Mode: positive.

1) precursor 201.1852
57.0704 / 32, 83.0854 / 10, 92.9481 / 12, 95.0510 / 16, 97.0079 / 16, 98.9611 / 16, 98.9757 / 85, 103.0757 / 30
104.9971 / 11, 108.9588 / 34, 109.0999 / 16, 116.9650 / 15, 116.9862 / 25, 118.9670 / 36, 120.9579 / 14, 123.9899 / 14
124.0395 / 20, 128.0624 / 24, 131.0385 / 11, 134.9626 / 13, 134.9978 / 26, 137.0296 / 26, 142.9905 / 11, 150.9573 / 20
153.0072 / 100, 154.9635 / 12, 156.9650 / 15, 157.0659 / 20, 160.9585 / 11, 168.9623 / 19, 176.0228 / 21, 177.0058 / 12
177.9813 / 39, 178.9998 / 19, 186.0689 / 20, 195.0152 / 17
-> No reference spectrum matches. Formula: undetermined. By mass alone: 103.0757 C5H11O2+, 83.0854 C6H11+, 57.0704 C4H9+. Eluted at 285 s.

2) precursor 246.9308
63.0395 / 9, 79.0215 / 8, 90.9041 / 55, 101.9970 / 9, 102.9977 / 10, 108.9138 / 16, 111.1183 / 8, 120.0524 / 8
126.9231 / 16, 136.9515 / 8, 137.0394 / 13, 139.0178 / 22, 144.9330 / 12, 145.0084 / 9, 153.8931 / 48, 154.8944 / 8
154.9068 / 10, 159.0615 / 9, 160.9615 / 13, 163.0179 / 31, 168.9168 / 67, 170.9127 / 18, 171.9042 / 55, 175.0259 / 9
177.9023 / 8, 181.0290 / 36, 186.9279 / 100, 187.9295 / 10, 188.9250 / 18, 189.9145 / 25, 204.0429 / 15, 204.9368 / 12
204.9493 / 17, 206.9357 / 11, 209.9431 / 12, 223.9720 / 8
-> Reads as inorganic or metal-containing ion. Estimated probability 0.80. Eluted at 288 s.

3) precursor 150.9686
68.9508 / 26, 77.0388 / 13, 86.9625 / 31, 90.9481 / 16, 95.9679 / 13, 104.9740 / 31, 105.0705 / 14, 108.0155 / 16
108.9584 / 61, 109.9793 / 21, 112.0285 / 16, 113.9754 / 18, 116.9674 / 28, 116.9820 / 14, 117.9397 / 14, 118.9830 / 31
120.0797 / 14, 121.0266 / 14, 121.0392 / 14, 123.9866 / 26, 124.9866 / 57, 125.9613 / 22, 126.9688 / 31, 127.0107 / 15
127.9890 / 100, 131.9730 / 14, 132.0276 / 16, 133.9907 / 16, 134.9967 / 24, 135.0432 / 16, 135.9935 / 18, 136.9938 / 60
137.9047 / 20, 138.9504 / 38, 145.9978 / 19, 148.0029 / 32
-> Reads as inorganic or metal-containing ion. A better scan would help confirm this. Estimated probability 0.75. Eluted at 284 s.

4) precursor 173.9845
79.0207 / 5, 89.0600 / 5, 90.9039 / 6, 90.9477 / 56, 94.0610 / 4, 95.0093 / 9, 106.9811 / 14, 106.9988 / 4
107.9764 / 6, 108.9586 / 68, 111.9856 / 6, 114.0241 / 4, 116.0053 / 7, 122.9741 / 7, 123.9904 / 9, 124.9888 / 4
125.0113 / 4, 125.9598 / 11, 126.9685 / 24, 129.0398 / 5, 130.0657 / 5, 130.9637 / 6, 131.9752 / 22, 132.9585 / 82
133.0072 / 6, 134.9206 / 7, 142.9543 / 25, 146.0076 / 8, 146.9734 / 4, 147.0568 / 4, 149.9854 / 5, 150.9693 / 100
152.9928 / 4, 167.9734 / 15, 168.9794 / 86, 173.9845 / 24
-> Reads as inorganic or metal-containing ion. Estimated probability 0.80. Eluted at 288 s.

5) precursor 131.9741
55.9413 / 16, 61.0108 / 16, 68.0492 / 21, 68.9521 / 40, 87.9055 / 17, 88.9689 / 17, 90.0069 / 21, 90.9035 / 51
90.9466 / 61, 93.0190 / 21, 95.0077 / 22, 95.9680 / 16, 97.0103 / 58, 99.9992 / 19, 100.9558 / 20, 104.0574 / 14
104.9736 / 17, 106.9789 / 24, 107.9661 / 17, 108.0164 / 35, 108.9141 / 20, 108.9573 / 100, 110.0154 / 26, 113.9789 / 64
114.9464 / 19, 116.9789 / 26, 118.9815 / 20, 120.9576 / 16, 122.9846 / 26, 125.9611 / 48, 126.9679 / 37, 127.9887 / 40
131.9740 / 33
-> Reads as inorganic or metal-containing ion. Estimated probability 0.65. Eluted at 284 s.

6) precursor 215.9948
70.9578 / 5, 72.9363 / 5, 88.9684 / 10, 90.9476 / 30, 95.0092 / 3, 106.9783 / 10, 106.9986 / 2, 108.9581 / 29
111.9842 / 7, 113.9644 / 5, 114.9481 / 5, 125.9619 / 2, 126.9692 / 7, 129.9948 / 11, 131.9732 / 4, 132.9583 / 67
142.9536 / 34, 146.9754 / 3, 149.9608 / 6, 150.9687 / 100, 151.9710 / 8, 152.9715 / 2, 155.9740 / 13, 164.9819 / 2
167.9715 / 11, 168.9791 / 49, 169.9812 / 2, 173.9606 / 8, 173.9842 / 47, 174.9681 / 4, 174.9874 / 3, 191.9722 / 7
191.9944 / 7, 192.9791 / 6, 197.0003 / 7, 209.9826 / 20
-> Reads as inorganic or metal-containing ion. Estimated probability 0.80. Eluted at 288 s.

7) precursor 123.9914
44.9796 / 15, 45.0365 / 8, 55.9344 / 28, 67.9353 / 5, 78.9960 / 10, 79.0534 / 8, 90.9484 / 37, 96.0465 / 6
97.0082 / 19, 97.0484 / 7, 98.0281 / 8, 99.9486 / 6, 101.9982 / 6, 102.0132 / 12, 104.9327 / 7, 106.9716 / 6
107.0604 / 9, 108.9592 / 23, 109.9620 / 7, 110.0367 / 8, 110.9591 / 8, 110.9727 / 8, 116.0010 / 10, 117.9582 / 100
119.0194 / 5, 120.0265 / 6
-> Reads as inorganic or metal-containing ion. A better scan would help confirm this. Estimated probability 0.78. Eluted at 286 s.

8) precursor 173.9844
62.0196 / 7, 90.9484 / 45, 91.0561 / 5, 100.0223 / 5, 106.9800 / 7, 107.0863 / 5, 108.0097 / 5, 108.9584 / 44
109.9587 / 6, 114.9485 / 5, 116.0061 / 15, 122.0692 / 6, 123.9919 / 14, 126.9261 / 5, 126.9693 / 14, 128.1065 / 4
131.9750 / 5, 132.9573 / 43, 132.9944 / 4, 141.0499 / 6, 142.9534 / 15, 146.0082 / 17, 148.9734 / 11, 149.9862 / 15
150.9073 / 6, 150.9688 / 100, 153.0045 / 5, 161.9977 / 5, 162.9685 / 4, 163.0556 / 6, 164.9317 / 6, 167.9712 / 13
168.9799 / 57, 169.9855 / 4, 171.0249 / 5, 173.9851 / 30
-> Reads as inorganic or metal-containing ion. Estimated probability 0.80. Eluted at 289 s.

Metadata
Species: Stereospermum acuminatissimum
Study design: Dereplication of iridoid-type compounds in an extract of Stereospermum acuminatissimum using GNPS molecular networking.
Dataset: extraction of irridoids from stereospermum genus.
MassIVE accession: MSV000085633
